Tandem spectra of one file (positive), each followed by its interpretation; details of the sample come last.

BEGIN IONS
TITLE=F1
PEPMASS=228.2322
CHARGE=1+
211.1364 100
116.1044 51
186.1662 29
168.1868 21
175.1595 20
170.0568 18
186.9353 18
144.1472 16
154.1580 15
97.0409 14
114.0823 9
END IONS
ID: Tentative composition C14H30NO+. This scan alone may not settle the call. Retention time: 9.0 min.

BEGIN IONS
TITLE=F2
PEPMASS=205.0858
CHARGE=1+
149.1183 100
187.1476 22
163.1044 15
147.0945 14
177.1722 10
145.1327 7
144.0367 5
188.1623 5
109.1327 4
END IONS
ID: Tentative composition C12H13O3+. This scan alone may not settle the call. Some main peaks are unassigned, so the spectrum may be mixed. Retention time: 8.6 min.

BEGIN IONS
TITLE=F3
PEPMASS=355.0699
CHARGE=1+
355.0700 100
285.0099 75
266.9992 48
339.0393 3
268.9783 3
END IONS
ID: Likely siloxane background ion. Estimated probability 0.95. Retention time: 8.6 min.

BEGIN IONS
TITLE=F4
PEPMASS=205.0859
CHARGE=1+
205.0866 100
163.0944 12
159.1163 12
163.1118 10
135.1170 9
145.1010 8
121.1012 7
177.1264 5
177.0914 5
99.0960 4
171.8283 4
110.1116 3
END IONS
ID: Tentative composition C12H13O3+. This scan alone may not settle the call. Retention time: 8.9 min.

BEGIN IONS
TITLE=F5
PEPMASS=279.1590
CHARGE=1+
149.0234 100 C8H5O3+
279.1590 5 C16H23O4+ (precursor)
END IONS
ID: Ion C16H23O4+, likely [M+H]+ of C16H22O4; structure open. Estimated probability 0.79. Retention time: 8.9 min.
Candidates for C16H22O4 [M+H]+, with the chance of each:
  0.30 Dibutyl phthalate, CCCCOC(=O)c1ccccc1C(=O)OCCCC
  0.07 Diisobutyl phthalate, CC(C)COC(=O)c1ccccc1C(=O)OCC(C)C
  0.07 Octyl hydrogen phthalate, CCCCCCCCOC(=O)c1ccccc1C(=O)O
  0.56 something else

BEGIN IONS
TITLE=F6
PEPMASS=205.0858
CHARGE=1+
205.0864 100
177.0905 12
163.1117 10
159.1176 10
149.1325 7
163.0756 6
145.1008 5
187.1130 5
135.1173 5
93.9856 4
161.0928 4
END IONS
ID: Tentative composition C12H13O3+. This scan alone may not settle the call. Retention time: 9.0 min.

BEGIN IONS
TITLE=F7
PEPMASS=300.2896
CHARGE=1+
300.2896 100 C18H38NO2+ (precursor)
283.2633 100 C18H35O2+
282.2792 28 C18H36NO+
95.0853 12 C7H11+
239.2370 10 C16H31O+
109.1011 9 C8H13+
123.1168 5 C9H15+
END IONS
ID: [M+H]+ of C18H37NO2; probably Palmitoylethanolamide, CCCCCCCCCCCCCCCC(=O)NCCO or a near isomer. Likely class: Organonitrogen compounds. Estimated probability 0.75. Retention time: 8.9 min.
Candidates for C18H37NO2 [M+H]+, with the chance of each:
  0.75 Palmitoylethanolamide, CCCCCCCCCCCCCCCC(=O)NCCO
  0.04 2-aminoethyl hexadecanoate, CCCCCCCCCCCCCCCC(=O)OCCN
  0.21 something else

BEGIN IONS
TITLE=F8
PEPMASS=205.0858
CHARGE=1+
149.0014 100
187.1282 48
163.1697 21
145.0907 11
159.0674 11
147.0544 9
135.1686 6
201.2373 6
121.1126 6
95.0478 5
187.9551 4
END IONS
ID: Tentative composition C12H13O3+. This scan alone may not settle the call. Some main peaks are unassigned, so the spectrum may be mixed. Retention time: 9.0 min.

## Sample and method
MS platform: LTQ Velos ETD
Run type: pooled QC
Method: lipidomics LC-MS/MS positive mode
Dataset: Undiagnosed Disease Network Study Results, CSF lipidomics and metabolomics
